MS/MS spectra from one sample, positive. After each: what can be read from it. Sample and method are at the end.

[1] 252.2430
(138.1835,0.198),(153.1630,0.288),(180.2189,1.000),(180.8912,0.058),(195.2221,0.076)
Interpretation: Ion formula C15H30N3+; adduct and structure open. This scan alone may not settle the call. Much of the strong signal is not assigned to this ion. Retention 4770 s.

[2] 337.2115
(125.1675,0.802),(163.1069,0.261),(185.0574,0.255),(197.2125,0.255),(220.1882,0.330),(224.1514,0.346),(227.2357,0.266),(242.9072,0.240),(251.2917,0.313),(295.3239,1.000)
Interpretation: Ion formula probably C18H29N2O4+. Much of the strong signal is not assigned to this ion. Retention 4765 s.

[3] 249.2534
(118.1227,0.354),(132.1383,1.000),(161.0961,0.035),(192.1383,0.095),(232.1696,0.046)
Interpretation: Small ions: 132.1383 C7H18NO+, 118.1227 C6H16NO+. Retention 4770 s.

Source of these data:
Species: Homo sapiens
Acquired on: LTQ Orbitrap Velos
Preparation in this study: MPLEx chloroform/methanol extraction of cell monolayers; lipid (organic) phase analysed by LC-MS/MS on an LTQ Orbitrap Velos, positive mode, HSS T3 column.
This injection: treatment: mock infection; material: primary human airway epithelial cells; time: 24 h; method: lipidomics LC-MS/MS positive mode, HSS T3 column, LTQ Orbitrap Velos
Title: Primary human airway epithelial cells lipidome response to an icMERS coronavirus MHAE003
